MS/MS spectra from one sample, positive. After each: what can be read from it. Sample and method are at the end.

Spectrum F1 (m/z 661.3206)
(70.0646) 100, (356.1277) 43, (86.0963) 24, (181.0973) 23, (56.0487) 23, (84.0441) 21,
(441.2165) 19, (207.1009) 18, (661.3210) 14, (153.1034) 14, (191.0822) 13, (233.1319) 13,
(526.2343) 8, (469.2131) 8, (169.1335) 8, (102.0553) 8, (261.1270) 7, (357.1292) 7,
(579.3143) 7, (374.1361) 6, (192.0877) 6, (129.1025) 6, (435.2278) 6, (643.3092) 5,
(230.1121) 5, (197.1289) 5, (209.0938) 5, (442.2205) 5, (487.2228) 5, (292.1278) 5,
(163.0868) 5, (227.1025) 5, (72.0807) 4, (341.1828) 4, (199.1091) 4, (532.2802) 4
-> Tentative composition C28H49N6O10S+. Confidence 0.59. It comes off at 474 s.
Peak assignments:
  56.0487 C3H6N+
  70.0646 C4H8N+
  72.0807 C4H10N+
  84.0441 C4H6NO+
  86.0963 C5H12N+
  102.0553 C4H8NO2+
  129.1025 C6H13N2O+
  153.1034 C8H13N2O+
  163.0868 C9H11N2O+
  169.1335 C9H17N2O+
  181.0973 C9H13N2O2+
  191.0822 C10H11N2O2+
  197.1289 C10H17N2O2+
  199.1091 C9H15N2O3+
  227.1025 C10H15N2O4+
  487.2228 C21H35N4O7S+ (loss of C7H14N2O3)
  526.2343 C23H36N5O7S+ (loss of C5H13NO3)
  532.2802 C23H42N5O7S+ (loss of C5H7NO3)
  579.3143 C27H43N6O8+ (loss of CH6O2S)
  661.3210 C28H49N6O10S+ precursor

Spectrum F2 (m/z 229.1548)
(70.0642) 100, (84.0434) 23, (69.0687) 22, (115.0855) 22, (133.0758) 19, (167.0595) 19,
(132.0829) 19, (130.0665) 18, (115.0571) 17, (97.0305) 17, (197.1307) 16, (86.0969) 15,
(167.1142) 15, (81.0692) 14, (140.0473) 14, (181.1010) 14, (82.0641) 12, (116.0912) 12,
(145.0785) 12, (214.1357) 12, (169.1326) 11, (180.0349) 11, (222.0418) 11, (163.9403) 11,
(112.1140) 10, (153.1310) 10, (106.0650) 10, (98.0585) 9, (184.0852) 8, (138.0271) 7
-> Tentative composition C11H21N2O3+. Possibly formed in the source. It comes off at 474 s.

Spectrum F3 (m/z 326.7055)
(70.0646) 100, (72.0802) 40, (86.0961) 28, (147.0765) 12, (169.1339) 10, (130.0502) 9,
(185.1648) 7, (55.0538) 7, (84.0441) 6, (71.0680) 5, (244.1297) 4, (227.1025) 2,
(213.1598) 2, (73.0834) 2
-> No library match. No confident formula. Small ions: 86.0961 C5H12N+, 84.0441 C4H6NO+, 72.0802 C4H10N+, 70.0646 C4H8N+, 55.0538 C4H7+. Often a marker: 86.0961 (leucine or isoleucine immonium), 70.0646 (proline immonium); isomers are possible. It comes off at 476 s.

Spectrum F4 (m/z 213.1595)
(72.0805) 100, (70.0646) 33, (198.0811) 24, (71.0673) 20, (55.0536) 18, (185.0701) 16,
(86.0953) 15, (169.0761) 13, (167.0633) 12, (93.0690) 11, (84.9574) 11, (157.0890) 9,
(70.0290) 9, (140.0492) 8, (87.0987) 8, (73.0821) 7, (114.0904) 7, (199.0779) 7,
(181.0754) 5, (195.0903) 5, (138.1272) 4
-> Likely formula C11H20N2O2 ([M+H]+, ion C11H21N2O2+). Confidence 0.71. It comes off at 476 s.
Peak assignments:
  55.0536 C4H7+ (loss of C7H14N2O2)
  70.0290 C3H4NO+ (loss of C8H17NO)
  70.0646 C4H8N+ (loss of C7H13NO2)
  72.0805 C4H10N+ (loss of C7H11NO2)

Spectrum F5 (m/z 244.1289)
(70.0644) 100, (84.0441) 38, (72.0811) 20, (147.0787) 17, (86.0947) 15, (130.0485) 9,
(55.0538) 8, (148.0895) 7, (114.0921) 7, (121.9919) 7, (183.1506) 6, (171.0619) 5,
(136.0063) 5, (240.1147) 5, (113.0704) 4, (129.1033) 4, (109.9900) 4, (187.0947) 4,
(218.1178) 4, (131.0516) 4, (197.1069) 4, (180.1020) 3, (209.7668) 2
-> Likely formula C10H17N3O4 ([M+H]+, ion C10H18N3O4+). Class: Carboxylic acids and derivatives. This scan alone may not settle the call. Confidence 0.83. It comes off at 476 s.
Peak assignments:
  55.0538 C4H7+ (loss of C6H11N3O4)
  70.0644 C4H8N+ (loss of C6H10N2O4)
  72.0811 C4H10N+ (loss of C6H8N2O4)
  84.0441 C4H6NO+ (loss of C6H12N2O3)
  113.0704 C5H9N2O+ (loss of C5H9NO3)
  114.0921 C6H12NO+ (loss of C4H6N2O3)
  129.1033 C6H13N2O+ (loss of C4H5NO3)
  147.0787 C8H9N3+•

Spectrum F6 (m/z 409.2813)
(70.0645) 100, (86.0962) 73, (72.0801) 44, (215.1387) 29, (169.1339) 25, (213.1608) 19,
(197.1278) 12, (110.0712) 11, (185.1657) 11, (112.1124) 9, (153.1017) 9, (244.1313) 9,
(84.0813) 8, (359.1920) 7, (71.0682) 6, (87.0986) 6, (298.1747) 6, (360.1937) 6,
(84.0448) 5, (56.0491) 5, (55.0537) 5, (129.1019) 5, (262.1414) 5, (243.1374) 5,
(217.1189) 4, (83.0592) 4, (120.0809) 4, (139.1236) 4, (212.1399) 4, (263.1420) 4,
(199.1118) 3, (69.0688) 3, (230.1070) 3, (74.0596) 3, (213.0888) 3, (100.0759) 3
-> Tentative composition C21H37N4O4+. Another ion of the same compound would help confirm this. Confidence 0.72. It comes off at 477 s.
Peak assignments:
  55.0537 C4H7+
  56.0491 C3H6N+
  70.0645 C4H8N+
  72.0801 C4H10N+
  84.0448 C4H6NO+
  84.0813 C5H10N+
  86.0962 C5H12N+
  110.0712 C5H8N3+
  112.1124 C7H14N+
  120.0809 C8H10N+
  129.1019 C6H13N2O+
  153.1017 C8H13N2O+
  169.1339 C9H17N2O+
  185.1657 C10H21N2O+
  197.1278 C10H17N2O2+
  213.1608 C11H21N2O2+ (loss of C10H16N2O2)
  215.1387 C10H19N2O3+ (loss of C11H18N2O)
  217.1189 C9H17N2O4+ (loss of C12H20N2)

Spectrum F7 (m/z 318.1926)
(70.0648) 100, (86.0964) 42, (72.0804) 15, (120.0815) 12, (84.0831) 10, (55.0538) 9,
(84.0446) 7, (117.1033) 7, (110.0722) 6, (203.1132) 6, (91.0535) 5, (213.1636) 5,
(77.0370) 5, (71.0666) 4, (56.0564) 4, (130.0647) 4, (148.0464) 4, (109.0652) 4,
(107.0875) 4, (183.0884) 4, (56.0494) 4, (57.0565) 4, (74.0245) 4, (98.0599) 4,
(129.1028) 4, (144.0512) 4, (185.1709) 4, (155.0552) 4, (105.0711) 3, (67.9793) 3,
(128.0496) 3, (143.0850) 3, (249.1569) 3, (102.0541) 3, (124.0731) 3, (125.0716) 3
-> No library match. Tentative formulas, best first: C15H28NO6+ (score 0.11, explains 62%); C16H24N5O2+ (score 0.09, explains 66%). Small ions: 117.1033 C5H13N2O+, 86.0964 C5H12N+, 84.0446 C4H6NO+, 72.0804 C4H10N+, 70.0648 C4H8N+, 55.0538 C4H7+. Often a marker: 86.0964 (leucine or isoleucine immonium), 70.0648 (proline immonium); isomers are possible. It comes off at 477 s.

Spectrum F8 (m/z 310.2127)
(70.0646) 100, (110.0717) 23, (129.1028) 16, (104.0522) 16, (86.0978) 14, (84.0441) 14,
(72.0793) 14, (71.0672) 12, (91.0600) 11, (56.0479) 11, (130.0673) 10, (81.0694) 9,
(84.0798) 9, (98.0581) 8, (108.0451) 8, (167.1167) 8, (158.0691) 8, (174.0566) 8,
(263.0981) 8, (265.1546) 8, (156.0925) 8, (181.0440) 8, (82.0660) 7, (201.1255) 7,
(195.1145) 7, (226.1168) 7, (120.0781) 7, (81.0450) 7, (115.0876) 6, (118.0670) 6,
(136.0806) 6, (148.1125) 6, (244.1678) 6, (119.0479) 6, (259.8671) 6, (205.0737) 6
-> Tentative composition C16H28N3O3+. Confidence 0.86. It comes off at 478 s.
Peak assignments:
  70.0646 C4H8N+
  81.0450 C4H5N2+
  81.0694 C6H9+
  82.0660 C5H8N+
  84.0441 C4H6NO+
  108.0451 C6H6NO+
  110.0717 C5H8N3+
  115.0876 C5H11N2O+ (loss of C11H17NO2)
  129.1028 C6H13N2O+ (loss of C10H15NO2)
  148.1125 C10H14N+ (loss of C6H14N2O3)
  265.1546 C14H21N2O3+ (loss of C2H7N)

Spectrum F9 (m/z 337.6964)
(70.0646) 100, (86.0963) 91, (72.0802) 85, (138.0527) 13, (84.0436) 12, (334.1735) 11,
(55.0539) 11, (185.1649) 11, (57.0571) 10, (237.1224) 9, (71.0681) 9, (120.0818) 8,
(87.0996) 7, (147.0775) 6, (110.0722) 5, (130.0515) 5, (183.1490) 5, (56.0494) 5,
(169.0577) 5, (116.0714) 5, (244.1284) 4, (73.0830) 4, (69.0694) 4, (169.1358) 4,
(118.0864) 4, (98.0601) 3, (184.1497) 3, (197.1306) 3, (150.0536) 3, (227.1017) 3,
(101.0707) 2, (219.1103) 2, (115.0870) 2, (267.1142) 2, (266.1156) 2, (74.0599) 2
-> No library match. No confident formula. Small ions: 120.0818 C8H10N+, 86.0963 C5H12N+, 72.0802 C4H10N+, 70.0646 C4H8N+, 56.0494 C3H6N+, 55.0539 C4H7+. Often a marker: 86.0963 (leucine or isoleucine immonium), 70.0646 (proline immonium); isomers are possible. It comes off at 479 s.

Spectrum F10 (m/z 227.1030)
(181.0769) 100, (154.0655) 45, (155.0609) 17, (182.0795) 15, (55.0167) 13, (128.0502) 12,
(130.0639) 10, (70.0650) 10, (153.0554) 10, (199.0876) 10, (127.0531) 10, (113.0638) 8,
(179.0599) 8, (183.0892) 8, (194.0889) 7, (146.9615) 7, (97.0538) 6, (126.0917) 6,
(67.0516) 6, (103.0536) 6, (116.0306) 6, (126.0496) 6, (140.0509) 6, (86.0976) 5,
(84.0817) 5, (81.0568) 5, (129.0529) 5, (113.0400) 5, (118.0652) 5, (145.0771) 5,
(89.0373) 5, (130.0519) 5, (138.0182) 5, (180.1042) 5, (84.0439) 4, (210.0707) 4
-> Tentative composition C10H15N2O4+. Another ion of the same compound would help confirm this. Some main peaks are unassigned, so the spectrum may be mixed. It comes off at 479 s.

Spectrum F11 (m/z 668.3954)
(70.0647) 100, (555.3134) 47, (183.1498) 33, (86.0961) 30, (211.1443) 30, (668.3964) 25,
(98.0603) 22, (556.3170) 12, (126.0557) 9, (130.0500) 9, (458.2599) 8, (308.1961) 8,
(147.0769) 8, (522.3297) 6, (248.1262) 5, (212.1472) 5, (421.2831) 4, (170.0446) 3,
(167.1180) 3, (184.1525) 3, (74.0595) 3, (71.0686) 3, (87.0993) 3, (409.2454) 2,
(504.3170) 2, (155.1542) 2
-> [M+H]+ of C31H53N7O9; a weak lead is CCC(C)C(N)C(=O)N1CCCC1C(=O)N1CCCC1C(=O)NC(CC(C)C)C(=O)NC(C(=O)NC(CCC(N)=O)C(=O)O)C(C)O or something close to it. Class: Polypeptides. Confidence 0.52. It comes off at 479 s.
Peak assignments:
  70.0647 C4H8N+
  86.0961 C5H12N+
  98.0603 C5H8NO+
  126.0557 C6H8NO2+
  130.0500 C5H8NO3+
  147.0769 C5H11N2O3+
  183.1498 C10H19N2O+
  211.1443 C11H19N2O2+
  248.1262 C10H14N7O+
  522.3297 C26H44N5O6+ (loss of C5H10N2O3)
  555.3134 C25H43N6O8+ (loss of C6H11NO)
  668.3964 C31H54N7O9+ precursor
Chance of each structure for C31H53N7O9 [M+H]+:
  CCC(C)C(N)C(=O)N1CCCC1C(=O)N1CCCC1C(=O)NC(CC(C)C)C(=O)NC(C(=O)NC(CCC(N)=O)C(=O)O)C(C)O, p=0.20
  none of these, p=0.80

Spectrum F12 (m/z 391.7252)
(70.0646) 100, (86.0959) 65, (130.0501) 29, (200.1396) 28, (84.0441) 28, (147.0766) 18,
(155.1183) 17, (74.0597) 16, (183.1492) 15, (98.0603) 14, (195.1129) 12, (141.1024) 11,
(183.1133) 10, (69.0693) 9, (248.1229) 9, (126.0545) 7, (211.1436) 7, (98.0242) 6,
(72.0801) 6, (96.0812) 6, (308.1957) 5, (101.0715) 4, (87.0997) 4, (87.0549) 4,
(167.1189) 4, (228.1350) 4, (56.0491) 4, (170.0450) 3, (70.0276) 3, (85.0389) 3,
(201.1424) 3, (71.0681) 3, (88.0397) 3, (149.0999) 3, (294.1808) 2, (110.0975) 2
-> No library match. No confident formula. Small ions: 155.1183 C8H15N2O+, 147.0766 C5H11N2O3+, 130.0501 C5H8NO3+, 98.0603 C5H8NO+, 98.0242 C4H4NO2+, 96.0812 C6H10N+, 86.0959 C5H12N+, 84.0441 C4H6NO+, 74.0597 C3H8NO+, 70.0646 C4H8N+, 69.0693 C5H9+. Often a marker: 86.0959 (leucine or isoleucine immonium), 84.0441 (glutamate or glutamine fragment), 70.0646 (proline immonium); isomers are possible. It comes off at 480 s.

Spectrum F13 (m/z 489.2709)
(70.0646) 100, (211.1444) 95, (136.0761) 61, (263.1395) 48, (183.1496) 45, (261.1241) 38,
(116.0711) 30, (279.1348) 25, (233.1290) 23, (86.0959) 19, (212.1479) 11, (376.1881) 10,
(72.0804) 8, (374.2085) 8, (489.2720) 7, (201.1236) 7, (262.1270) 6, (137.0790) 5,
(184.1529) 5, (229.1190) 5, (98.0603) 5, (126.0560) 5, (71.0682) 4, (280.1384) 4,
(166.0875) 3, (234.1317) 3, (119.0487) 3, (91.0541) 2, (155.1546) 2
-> [M+H]+ of C25H36N4O6; a weak lead is CC(C)CC(N)C(=O)N1CCCC1C(=O)NC(Cc1ccc(O)cc1)C(=O)N1CCCC1C(=O)O or something close to it. Class: Polypeptides. Confidence 0.65. It comes off at 482 s.
Peak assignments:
  70.0646 C4H8N+
  72.0804 C4H10N+
  86.0959 C5H12N+
  98.0603 C5H8NO+
  116.0711 C5H10NO2+
  126.0560 C6H8NO2+
  136.0761 C8H10NO+
  183.1496 C10H19N2O+
  201.1236 C9H17N2O3+
  211.1444 C11H19N2O2+
  229.1190 C10H17N2O4+
  233.1290 C13H17N2O2+
  261.1241 C14H17N2O3+
  263.1395 C14H19N2O3+
  279.1348 C14H19N2O4+
  374.2085 C20H28N3O4+ (loss of C5H9NO2)
  376.1881 C19H26N3O5+ (loss of C6H11NO)
  489.2720 C25H37N4O6+ precursor
Chance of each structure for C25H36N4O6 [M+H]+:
  CC(C)CC(N)C(=O)N1CCCC1C(=O)NC(Cc1ccc(O)cc1)C(=O)N1CCCC1C(=O)O, p=0.65
  CCC(C)C(N)C(=O)N1CCCC1C(=O)NC(Cc1ccc(O)cc1)C(=O)N1CCCC1C(=O)O (in silico), p=0.04
  none of these, p=0.31

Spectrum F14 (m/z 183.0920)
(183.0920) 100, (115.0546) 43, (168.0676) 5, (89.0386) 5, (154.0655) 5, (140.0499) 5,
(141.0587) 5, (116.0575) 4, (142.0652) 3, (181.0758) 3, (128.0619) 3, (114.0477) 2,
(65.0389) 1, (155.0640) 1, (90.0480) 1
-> Likely Harman, Cc1nccc2c1[nH]c1ccccc12 (C12H10N2, [M+H]+). Confidence 0.81. It comes off at 483 s.
Peak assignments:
  89.0386 C7H5+ (loss of C5H6N2)
  115.0546 C9H7+ (loss of C3H4N2)
  140.0499 C10H6N+ (loss of C2H5N)
  142.0652 C10H8N+ (loss of C2H3N)
  154.0655 C11H8N+ (loss of CH3N)
  168.0676 C11H8N2+•
  183.0920 C12H11N2+ precursor
Chance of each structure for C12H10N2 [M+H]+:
  Harman, Cc1nccc2c1[nH]c1ccccc12, p=0.81
  none of these, p=0.19

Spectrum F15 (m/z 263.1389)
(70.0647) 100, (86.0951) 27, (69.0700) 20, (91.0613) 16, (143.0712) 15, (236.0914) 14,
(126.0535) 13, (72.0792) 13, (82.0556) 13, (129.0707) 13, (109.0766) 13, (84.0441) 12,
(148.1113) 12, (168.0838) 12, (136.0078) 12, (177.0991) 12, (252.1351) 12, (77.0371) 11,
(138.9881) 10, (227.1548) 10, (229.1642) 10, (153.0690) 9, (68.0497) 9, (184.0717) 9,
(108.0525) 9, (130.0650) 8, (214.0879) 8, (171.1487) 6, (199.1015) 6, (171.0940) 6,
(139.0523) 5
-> Likely formula C14H18N2O3 ([M+H]+, ion C14H19N2O3+). It comes off at 483 s.

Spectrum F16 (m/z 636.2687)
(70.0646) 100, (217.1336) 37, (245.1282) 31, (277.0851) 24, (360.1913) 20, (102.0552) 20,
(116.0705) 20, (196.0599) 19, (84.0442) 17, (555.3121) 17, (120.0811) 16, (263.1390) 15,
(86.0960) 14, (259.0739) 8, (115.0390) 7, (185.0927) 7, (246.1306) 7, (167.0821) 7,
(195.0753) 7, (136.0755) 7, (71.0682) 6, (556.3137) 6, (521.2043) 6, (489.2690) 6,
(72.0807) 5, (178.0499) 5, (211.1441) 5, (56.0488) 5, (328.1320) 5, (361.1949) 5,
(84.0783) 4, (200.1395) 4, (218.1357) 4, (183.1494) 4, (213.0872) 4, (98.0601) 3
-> Likely formula C29H41N5O9S ([M+H]+, ion C29H42N5O9S+). Class: Polypeptides. Confidence 0.86. It comes off at 483 s.
Peak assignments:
  56.0488 C3H6N+
  70.0646 C4H8N+
  72.0807 C4H10N+
  84.0442 C4H6NO+
  86.0960 C5H12N+
  102.0552 C4H8NO2+
  115.0390 C5H7O3+
  116.0705 C5H10NO2+
  120.0811 C8H10N+
  136.0755 C8H10NO+
  167.0821 C8H11N2O2+
  178.0499 C9H8NO3+
  185.0927 C8H13N2O3+
  196.0599 C9H10NO4+
  200.1395 C9H18N3O2+
  211.1441 C11H19N2O2+
  217.1336 C13H17N2O+
  245.1282 C14H17N2O2+
  263.1390 C14H19N2O3+
  328.1320 C14H22N3O4S+
  521.2043 C27H29N4O7+ (loss of C2H13NO2S)
Chance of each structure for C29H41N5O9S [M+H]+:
  CS(=O)CCC(NC(=O)C(N)CCC(=O)O)C(=O)N1CCCC1C(=O)NC(Cc1ccccc1)C(=O)N1CCCC1C(=O)O (in silico), p=0.15
  none of these, p=0.85

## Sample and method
Species: Pseudomonas aeruginosa
Acquired on: timsTOF Pro
Extract: methanol
Time: grown to OD600 about 2
Method: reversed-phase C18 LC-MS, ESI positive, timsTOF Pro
Strain: isolate F1864
Material: bacterial cell pellet
Medium: LB medium
Dataset: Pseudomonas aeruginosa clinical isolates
